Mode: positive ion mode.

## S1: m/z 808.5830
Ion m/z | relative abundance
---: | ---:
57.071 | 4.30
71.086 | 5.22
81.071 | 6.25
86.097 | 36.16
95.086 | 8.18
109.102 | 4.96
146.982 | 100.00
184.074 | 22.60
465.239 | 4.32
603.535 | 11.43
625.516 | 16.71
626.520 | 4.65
Peaks explained: 146.982 C2H5NaO4P+, 109.102 C8H13+, 95.086 C7H11+, 86.097 C5H12N+, 81.071 C6H9+, 71.086 C5H11+. Likely formula C44H84NO8P ([M+Na]+, ion C44H84NNaO8P+). Likely class: Glycerophospholipids. Elutes at 13.9 min.

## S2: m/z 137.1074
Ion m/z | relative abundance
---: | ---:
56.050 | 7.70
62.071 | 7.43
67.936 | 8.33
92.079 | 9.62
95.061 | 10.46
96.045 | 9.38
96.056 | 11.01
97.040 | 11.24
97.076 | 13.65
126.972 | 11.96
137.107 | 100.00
Likely formula C8H12N2 ([M+H]+, ion C8H13N2+). Elutes at 13.9 min.

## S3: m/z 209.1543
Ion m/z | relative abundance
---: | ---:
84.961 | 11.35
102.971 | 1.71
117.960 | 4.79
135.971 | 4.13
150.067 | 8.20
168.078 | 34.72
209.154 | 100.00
Tentative composition C13H21O2+. This spectrum alone may not be enough to confirm it. Elutes at 13.9 min.

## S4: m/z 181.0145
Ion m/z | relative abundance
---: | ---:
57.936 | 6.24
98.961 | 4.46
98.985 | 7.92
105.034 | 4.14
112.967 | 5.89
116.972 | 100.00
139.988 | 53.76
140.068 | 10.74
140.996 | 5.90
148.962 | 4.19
Likely inorganic or metal-containing ion. Elutes at 13.9 min.

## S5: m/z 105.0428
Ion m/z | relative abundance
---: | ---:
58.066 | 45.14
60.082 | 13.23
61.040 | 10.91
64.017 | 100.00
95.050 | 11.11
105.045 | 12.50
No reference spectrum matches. Formula: undetermined. Elutes at 13.9 min.

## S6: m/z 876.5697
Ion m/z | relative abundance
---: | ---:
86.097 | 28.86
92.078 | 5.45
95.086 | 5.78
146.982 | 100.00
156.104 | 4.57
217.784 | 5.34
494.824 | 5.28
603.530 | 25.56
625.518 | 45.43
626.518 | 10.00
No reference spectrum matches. Formula: undetermined. Low-mass fragments fit 95.086 C7H11+, 86.097 C5H12N+. Commonly read as 86.097 (leucine or isoleucine immonium), though other structures fit. Elutes at 13.9 min.

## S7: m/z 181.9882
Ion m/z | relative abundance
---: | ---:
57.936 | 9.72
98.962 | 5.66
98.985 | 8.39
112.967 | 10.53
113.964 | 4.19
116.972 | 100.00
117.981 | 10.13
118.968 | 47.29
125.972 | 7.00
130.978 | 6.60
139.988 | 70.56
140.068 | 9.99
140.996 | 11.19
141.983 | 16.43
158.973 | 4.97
Likely inorganic or metal-containing ion. Elutes at 14.0 min.

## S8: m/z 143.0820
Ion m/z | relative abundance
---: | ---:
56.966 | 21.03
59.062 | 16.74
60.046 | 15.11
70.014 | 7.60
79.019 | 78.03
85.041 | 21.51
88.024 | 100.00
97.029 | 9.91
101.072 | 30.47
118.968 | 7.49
Likely formula C6H10N2O2 ([M+H]+, ion C6H11N2O2+). Elutes at 14.1 min.
Candidates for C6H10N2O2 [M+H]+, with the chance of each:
- N-(1-acetamidoethenyl)acetamide, C=C(NC(C)=O)NC(C)=O: 15%
- not listed: 85%

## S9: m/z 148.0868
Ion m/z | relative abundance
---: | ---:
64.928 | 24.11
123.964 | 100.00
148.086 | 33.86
Ion formula C8H10N3+; adduct and structure open. This ion alone may not settle the call. Much of the strong signal is not assigned to this ion. Elutes at 14.2 min.

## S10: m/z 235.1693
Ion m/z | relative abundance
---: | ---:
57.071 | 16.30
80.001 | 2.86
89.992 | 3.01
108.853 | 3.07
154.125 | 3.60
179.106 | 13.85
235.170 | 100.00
Tentatively 3,5-Ditert-butyl-4-hydroxybenzaldehyde, CC(C)(C)c1cc(C=O)cc(C(C)(C)C)c1O or a related isomer (C15H22O2, [M+H]+). Elutes at 14.2 min.
Candidates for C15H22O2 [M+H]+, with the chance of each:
- 3,5-Ditert-butyl-4-hydroxybenzaldehyde, CC(C)(C)c1cc(C=O)cc(C(C)(C)C)c1O: 49%
- 3,5-Di-tert-butylsalicylaldehyde, CC(C)(C)c1cc(C=O)c(O)c(C(C)(C)C)c1: 8%
- not listed: 43%

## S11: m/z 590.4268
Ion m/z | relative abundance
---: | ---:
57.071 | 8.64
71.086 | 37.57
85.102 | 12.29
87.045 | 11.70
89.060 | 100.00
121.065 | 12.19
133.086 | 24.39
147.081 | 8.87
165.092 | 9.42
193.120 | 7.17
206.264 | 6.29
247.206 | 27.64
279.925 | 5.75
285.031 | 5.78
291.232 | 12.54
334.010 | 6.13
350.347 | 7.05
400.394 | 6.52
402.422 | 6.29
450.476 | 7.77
Fragment formulas: 247.206 C17H27O+, 71.086 C5H11+. Tentatively CCCCCCCCCc1ccc(OCCOCCOCCOCCOCCOCCOCCOCCO)cc1 or a related isomer (C31H56O9, [M+NH4]+). Likely class: Phenol ethers. Elutes at 14.3 min.
Candidates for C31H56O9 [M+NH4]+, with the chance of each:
- CCCCCCCCCc1ccc(OCCOCCOCCOCCOCCOCCOCCOCCO)cc1: 42%
- CCCCCCC(C)(C)c1ccc(OCCOCCOCCOCCOCCOCCOCCOCCO)cc1: 7%
- CCC(C)CCC(CC)c1ccc(OCCOCCOCCOCCOCCOCCOCCOCCO)cc1: 3%
- not listed: 48%

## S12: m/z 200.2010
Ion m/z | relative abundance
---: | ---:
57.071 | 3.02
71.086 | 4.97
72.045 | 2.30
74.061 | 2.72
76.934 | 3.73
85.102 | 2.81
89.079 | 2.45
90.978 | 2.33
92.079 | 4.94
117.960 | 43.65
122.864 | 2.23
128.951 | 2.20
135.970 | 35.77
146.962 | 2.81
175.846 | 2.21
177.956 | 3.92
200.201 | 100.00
Fragment formulas: 85.102 C6H13+, 74.061 C3H8NO+, 71.086 C5H11+, 57.071 C4H9+. Ion formula C12H26NO+; adduct and structure open. Elutes at 14.3 min.

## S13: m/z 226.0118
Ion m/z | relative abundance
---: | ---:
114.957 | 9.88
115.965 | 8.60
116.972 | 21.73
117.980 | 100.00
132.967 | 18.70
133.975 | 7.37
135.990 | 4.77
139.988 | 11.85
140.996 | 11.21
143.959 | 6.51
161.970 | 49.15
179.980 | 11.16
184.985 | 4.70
Likely inorganic or metal-containing ion. Elutes at 14.3 min.

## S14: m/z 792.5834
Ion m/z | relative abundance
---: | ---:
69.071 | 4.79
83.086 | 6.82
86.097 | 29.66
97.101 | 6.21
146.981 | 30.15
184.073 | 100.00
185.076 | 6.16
Likely the lipid PC O-38:6 (C46H82NO7P, [M+H]+). Elutes at 14.3 min.

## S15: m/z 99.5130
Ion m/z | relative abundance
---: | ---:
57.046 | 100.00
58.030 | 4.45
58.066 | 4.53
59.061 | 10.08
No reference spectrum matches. Formula: undetermined. Elutes at 14.4 min.

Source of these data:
Organism: Equus caballus
Material: blood plasma
Health: equine metabolic syndrome (EMS treated group)
Method: dd-MS2 acquisition
Project: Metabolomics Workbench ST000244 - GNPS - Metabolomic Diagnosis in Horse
